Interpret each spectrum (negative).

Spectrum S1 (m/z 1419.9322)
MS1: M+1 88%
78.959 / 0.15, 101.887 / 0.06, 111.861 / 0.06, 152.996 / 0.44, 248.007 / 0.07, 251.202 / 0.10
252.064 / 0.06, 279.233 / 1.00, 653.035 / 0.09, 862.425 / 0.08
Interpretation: Ion formula probably C79H137O17P2-. Likely class: Glycerophospholipids. Estimated probability 0.75. Retention time: 1340 s. Energy setting: 30.
Peak assignments: 279.233: C18H31O2- | 251.202: C16H27O2- | 152.996: C3H6O5P- | 78.959: O3P-

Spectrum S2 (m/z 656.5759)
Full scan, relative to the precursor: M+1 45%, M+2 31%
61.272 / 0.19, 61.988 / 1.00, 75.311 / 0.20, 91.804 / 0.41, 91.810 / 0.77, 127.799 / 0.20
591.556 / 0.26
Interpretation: Ion formula probably C40H79ClNO3-. Another ion of the same compound would help confirm this. Much of the strong signal is not assigned to this ion. Retention time: 1341 s. Energy setting: 30.

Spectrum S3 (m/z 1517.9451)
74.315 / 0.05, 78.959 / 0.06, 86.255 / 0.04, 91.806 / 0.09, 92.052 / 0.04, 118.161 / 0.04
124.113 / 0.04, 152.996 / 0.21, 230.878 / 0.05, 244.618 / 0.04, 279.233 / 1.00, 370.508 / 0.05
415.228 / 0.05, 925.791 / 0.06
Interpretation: Probably CL 76:12, C85H142O17P2, as [M+Na-2H]-. Another ion of the same compound would help confirm this. Estimated probability 0.72. Retention time: 1344 s. Energy setting: 30.
Peak assignments: 415.228: C28H31O3- | 279.233: C18H31O2- | 78.959: O3P-

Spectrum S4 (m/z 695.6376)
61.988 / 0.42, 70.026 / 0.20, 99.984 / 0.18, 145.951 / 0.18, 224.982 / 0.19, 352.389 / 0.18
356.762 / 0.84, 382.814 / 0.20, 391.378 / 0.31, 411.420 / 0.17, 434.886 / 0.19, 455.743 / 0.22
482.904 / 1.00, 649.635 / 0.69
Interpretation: The ion is C43H84NO5-. What was isolated is the M+1 isotope of that ion. The spectrum may be mixed. Retention time: 1344 s. Energy setting: 30.

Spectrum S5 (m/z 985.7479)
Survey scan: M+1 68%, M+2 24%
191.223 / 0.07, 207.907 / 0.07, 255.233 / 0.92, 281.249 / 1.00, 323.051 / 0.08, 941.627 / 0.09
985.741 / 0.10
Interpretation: Ion formula probably C56H106O11P-. Estimated probability 0.56. Retention time: 1345 s. Energy setting: 30.
Peak assignments: 985.741: C56H106O11P- (precursor) | 281.249: C18H33O2- | 255.233: C16H31O2-
Possible structures for C56H107O11P [M-H]- (probability): CCCCCCCCC=CCCCCCCCC(=O)OCC(COP(=O)(O)OCC(CO)OC(=O)CCCCCCCCCCC)OC(=O)CCCCCCCCCCCCCCCCCCC (0.12) | CCCCCCCCC=CCCCCCCCC(=O)OC(CO)COP(=O)(O)OCC(COC(=O)CCCCCCCCCCC)OC(=O)CCCCCCCCCCCCCCCCCCC (0.03) | CCCCCCCCC=CCCCCCCCC(=O)OCC(COP(=O)(O)OCC(CO)OC(=O)CCCCCCCCCCCCCCC)OC(=O)CCCCCCCCCCCCCCC (0.03) | something else (0.82)

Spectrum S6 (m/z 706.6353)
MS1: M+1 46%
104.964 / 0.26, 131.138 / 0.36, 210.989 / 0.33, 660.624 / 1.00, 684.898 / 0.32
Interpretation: Ion formula probably C44H84NO5-. Much of the strong signal is not assigned to this ion. Retention time: 1345 s. Energy setting: 30.

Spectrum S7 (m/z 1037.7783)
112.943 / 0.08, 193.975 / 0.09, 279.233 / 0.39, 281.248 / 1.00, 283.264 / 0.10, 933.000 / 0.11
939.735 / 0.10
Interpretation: Ion formula probably C60H110O11P-. A better scan would help confirm this. Estimated probability 0.70. Retention time: 1346 s. Energy setting: 30.
Peak assignments: 283.264: C18H35O2- | 281.248: C18H33O2- | 279.233: C18H31O2-
Possible structures for C60H111O11P [M-H]- (probability): CCCCCCCCC=CCCCCCCCC(=O)OCC(O)COP(=O)(O)OCC(COC(=O)CCCCCCCC=CCCCCCCCC)OC(=O)CCCCCCCC=CCCCCCCCC (0.27) | something else (0.73)

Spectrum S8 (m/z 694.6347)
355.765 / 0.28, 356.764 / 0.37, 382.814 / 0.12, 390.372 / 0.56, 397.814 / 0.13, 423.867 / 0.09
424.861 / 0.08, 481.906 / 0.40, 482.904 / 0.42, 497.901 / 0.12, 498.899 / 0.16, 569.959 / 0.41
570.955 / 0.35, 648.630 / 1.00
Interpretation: The ion is C43H84NO5-. Much of the strong signal is not assigned to this ion. The spectrum may be mixed. Retention time: 1348 s. Energy setting: 30.

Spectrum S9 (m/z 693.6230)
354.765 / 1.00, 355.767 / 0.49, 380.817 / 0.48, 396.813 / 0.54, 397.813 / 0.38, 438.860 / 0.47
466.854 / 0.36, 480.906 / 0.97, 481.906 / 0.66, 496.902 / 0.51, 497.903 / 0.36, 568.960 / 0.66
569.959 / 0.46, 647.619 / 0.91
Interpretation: The ion is C43H82NO5-. What was isolated is the M+1 isotope of that ion. The spectrum may be mixed. Retention time: 1348 s. Energy setting: 30.

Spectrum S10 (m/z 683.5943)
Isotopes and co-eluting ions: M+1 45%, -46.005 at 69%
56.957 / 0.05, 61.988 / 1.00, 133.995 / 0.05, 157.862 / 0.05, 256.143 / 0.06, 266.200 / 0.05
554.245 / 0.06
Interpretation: Ion formula probably C40H79N2O6-. Another ion of the same compound would help confirm this. Estimated probability 0.79. Retention time: 1348 s. Energy setting: 30.

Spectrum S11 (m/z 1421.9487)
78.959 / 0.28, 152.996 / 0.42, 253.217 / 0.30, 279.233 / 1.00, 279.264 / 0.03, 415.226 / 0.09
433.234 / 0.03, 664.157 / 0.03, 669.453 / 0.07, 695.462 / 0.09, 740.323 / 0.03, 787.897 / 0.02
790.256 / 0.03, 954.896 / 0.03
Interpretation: C79H139O17P2-; most likely C79H140O17P2 as [M-H]-. No structure assigned. Likely class: Glycerophospholipids. Estimated probability 0.72. Retention time: 1351 s. Energy setting: 30.
Peak assignments: 415.226: C21H36O6P- | 279.233: C18H31O2- | 253.217: C16H29O2- | 152.996: C3H6O5P- | 78.959: O3P-

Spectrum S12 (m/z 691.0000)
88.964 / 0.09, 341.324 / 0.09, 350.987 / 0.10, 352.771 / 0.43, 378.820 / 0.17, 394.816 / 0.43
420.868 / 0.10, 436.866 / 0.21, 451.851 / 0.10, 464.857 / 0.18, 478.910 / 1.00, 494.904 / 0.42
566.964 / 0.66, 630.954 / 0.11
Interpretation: Reads as inorganic or metal-containing ion. Estimated probability 0.80. Retention time: 1352 s. Energy setting: 30.

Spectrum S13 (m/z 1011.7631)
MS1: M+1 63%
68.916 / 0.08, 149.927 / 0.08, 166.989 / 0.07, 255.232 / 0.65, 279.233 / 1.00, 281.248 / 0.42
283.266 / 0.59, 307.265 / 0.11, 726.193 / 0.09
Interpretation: C58H108O11P-; most likely C58H109O11P as [M-H]-. No structure assigned. Likely class: Glycerophospholipids. Estimated probability 0.87. Retention time: 1352 s. Energy setting: 30.
Peak assignments: 281.248: C18H33O2- | 279.233: C18H31O2- | 255.232: C16H31O2- | 166.989: C7H4O3P-
Possible structures for C58H109O11P [M-H]- (probability): CCCCCC=CCC=CCCCCCCCC(=O)OC(COC(=O)CCCCCCCCCCCCCCCCC)COP(=O)(O)OCC(CO)OC(=O)CCCCCCCCCCCCCCC (0.30) | CCCCCC=CCC=CCCCCCCCC(=O)OC(COC(=O)CCCCCCCCCCCCCCC)COP(=O)(O)OCC(CO)OC(=O)CCCCCCCCCCCCCCCCC (0.23) | something else (0.47)

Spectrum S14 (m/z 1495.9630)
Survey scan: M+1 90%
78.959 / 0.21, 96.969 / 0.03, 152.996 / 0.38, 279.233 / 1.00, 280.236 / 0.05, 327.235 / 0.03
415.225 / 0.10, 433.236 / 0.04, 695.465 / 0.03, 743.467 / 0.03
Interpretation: C85H141O17P2-; most likely C85H142O17P2 as [M-H]-. No structure assigned. Likely class: Glycerophospholipids. Estimated probability 0.75. Retention time: 1352 s. Energy setting: 30.
Peak assignments: 433.236: C21H38O7P- | 415.225: C21H36O6P- | 279.233: C18H31O2- | 152.996: C3H6O5P- | 78.959: O3P-

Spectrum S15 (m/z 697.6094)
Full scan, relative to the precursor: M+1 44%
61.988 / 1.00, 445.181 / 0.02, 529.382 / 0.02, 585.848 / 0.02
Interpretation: Candidate ion formulas, none certain: C41H81N2O6- (63% of fragment height). Retention time: 1354 s. Energy setting: 30.

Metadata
Acquired on: Thermo Q Exactive Orbitrap
Sample metadata: run type: pooled QC; method: negative mode; sample source: Heart; material: Heart; genotype: WT
Dataset: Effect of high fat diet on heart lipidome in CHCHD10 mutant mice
